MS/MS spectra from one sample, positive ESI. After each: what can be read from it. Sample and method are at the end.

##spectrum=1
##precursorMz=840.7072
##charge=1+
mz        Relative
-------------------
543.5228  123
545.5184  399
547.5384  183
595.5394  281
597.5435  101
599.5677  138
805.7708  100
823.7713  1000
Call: Composition C53H94NO6+; not identified further. This scan alone may not settle the call. Some main peaks are unassigned, so the spectrum may be mixed. It comes off at 1555 s.

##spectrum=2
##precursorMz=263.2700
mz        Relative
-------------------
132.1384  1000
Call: Tentative composition C14H35N2O2+. It comes off at 1556 s.

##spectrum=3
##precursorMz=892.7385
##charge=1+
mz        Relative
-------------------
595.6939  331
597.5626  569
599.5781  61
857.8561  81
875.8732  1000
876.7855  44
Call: Assigned ions: 599.5781 C41H75O2+, 597.5626 C41H73O2+. Tentative composition C57H98NO6+. Some main peaks are unassigned, so the spectrum may be mixed. It comes off at 1557 s.

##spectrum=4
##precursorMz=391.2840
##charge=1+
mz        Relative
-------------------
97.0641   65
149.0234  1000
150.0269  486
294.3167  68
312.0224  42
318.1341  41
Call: Fragments: 149.0234 C8H5O3+, 97.0641 C6H9O+. Ion C24H39O4+, likely [M+H]+ of C24H38O4; structure open. Likely class: Benzene and substituted derivatives. It comes off at 1558 s.
Chance of each structure for C24H38O4 [M+H]+: Dioctyl Phthalate, CCCCCCCCOC(=O)c1ccccc1C(=O)OCCCCCCCC 0.08 | Di-n-2-propylpentylphthalate, CCCC(CCC)COC(=O)c1ccccc1C(=O)OCC(CCC)CCC 0.06 | Diisooctyl phthalate, CC(C)CCCCCOC(=O)c1ccccc1C(=O)OCCCCCC(C)C 0.06 | none of these 0.80

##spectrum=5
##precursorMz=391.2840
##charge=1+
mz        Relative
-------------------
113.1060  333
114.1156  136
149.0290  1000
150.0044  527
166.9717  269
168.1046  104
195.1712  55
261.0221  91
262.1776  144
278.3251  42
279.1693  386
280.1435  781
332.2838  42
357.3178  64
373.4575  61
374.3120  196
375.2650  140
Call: Tentative composition C24H39O4+. This scan alone may not settle the call. Some main peaks are unassigned, so the spectrum may be mixed. It comes off at 1559 s.

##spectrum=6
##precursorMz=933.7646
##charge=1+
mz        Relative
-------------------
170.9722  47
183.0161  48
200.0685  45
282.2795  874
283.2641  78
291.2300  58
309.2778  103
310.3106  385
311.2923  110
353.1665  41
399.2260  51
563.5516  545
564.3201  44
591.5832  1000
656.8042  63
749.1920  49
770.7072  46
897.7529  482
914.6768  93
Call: Tentative composition C59H101N2O6+. This ion alone may not settle the call. It comes off at 1561 s.

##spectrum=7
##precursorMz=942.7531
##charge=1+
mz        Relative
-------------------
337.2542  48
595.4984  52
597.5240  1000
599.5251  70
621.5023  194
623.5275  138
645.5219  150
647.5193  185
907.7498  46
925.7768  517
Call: Fragments: 621.5023 C45H65O+, 597.5240 C40H69O3+. Tentative composition C61H100NO6+. It comes off at 1565 s.

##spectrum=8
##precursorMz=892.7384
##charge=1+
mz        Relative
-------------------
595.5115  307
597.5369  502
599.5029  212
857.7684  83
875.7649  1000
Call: Fragments: 599.5029 C39H67O4+, 597.5369 C44H69+. Tentative composition C57H98NO6+. It comes off at 1567 s.

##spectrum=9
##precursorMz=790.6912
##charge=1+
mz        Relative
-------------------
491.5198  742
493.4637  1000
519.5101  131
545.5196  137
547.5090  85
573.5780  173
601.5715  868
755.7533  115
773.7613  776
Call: Composition C49H92NO6+; not identified further. This scan alone may not settle the call. It comes off at 1567 s.

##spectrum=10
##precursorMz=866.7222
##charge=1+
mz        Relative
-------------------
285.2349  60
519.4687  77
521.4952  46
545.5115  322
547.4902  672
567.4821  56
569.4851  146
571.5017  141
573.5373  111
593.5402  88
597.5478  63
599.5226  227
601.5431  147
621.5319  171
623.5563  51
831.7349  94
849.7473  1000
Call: Assigned ions: 599.5226 C36H71O6+, 573.5373 C42H69+. Tentative composition C55H96NO6+. It comes off at 1575 s.

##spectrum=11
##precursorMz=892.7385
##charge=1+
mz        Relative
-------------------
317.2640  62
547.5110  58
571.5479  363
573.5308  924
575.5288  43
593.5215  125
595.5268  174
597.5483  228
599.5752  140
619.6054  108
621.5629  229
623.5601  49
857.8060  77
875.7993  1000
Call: Tentative composition C57H98NO6+. This scan alone may not settle the call. It comes off at 1578 s.

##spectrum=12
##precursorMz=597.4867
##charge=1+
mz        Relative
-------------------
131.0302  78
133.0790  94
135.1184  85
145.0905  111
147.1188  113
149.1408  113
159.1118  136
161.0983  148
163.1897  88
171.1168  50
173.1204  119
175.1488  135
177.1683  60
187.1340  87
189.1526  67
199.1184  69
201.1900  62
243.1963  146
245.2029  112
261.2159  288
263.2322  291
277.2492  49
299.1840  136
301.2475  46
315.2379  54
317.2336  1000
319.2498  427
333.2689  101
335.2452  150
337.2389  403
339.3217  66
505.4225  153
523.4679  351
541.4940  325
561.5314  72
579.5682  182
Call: Composition C39H65O4+; not identified further. This scan alone may not settle the call. Some main peaks are unassigned, so the spectrum may be mixed. It comes off at 1587 s.

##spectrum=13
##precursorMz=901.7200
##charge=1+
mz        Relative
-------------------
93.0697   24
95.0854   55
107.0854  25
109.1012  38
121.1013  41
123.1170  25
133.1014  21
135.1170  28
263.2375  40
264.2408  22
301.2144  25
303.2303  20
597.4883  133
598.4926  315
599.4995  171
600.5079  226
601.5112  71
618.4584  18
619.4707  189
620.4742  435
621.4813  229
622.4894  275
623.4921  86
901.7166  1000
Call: Fragments with one fitting formula: 135.1170 C10H15+, 121.1013 C9H13+, 109.1012 C8H13+, 107.0854 C8H11+, 95.0854 C7H11+. It comes off at 1587 s.

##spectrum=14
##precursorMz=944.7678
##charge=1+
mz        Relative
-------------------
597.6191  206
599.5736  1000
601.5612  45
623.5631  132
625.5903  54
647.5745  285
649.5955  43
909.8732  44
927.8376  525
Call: Fragments: 647.5745 C45H75O2+, 599.5736 C41H75O2+. Tentative composition C61H102NO6+. It comes off at 1590 s.

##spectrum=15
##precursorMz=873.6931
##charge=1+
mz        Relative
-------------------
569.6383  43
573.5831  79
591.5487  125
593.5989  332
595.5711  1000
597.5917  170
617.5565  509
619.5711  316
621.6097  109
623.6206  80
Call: Composition C55H94NaO6+; not identified further. This scan alone may not settle the call. It comes off at 1592 s.

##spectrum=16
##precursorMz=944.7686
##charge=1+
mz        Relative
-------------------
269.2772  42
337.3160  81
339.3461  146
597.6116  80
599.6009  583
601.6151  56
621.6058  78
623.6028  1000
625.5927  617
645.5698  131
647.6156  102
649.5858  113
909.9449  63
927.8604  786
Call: Composition C61H102NO6+; not identified further. This scan alone may not settle the call. It comes off at 1599 s.

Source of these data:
Sample origin: Homo sapiens
Acquired on: LTQ Velos ETD
This injection: method: LC-MS/MS lipidomics, positive mode; material: blood plasma
Title: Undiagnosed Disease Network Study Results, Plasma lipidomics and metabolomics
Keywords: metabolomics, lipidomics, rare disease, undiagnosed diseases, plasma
